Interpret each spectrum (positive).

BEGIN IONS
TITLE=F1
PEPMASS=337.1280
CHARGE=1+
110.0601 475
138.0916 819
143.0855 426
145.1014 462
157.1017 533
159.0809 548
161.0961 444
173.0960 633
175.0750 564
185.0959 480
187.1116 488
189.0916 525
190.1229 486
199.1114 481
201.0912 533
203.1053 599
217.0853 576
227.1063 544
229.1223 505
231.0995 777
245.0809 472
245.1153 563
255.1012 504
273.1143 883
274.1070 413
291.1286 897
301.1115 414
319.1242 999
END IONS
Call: Ion C17H21O7+, likely [M+H]+ of C17H20O7; structure open. Retention 3.0 min.
Fragment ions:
  143.0855 C11H11+
  145.1014 C11H13+
  157.1017 C12H13+
  159.0809 C11H11O+
  161.0961 C11H13O+
  173.0960 C12H13O+
  175.0750 C11H11O2+
  185.0959 C13H13O+
  187.1116 C13H15O+
  189.0916 C12H13O2+
  199.1114 C14H15O+
  201.0912 C13H13O2+
  229.1223 C15H17O2+
  245.0809 C14H13O4+ (C3H8O3 lost)

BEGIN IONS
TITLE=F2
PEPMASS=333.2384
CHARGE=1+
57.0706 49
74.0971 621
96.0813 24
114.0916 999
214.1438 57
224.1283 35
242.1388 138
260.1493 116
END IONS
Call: Ion C16H33N2O5+, likely [M+NH4]+ of C16H29NO5; structure open. Likely class: Fatty Acyls. Retention 3.0 min.
Fragment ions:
  57.0706 C4H9+
  74.0971 C4H12N+
  114.0916 C6H12NO+
  214.1438 C11H20NO3+
  260.1493 C12H22NO5+ (C4H11N lost)

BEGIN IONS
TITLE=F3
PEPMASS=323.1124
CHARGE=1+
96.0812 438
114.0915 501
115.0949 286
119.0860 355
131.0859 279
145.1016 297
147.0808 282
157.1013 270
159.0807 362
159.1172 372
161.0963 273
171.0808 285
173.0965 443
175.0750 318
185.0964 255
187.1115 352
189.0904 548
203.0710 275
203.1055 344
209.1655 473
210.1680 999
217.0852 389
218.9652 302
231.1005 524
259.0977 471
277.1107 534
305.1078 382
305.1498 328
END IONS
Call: Ion C16H19O7+, likely [M+H]+ of C16H18O7; structure open. A better scan would help confirm this. Retention 3.0 min.
Fragment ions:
  119.0860 C9H11+
  131.0859 C10H11+
  145.1016 C11H13+
  147.0808 C10H11O+
  157.1013 C12H13+
  159.0807 C11H11O+
  159.1172 C12H15+
  161.0963 C11H13O+
  171.0808 C12H11O+
  173.0965 C12H13O+
  175.0750 C11H11O2+
  185.0964 C13H13O+
  187.1115 C13H15O+
  203.0710 C12H11O3+
  259.0977 C15H15O4+ (CH2O2 + H2O lost)

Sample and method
Source given for the study: environmental samples
Acquired on: Q Exactive HF
Preparation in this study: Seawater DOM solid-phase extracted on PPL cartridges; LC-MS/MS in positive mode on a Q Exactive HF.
Run details: extract: PPL solid-phase extraction; setting: incubation experiment E1; method: LC-MS/MS positive mode, Q Exactive HF; material: seawater dissolved organic matter
Dataset: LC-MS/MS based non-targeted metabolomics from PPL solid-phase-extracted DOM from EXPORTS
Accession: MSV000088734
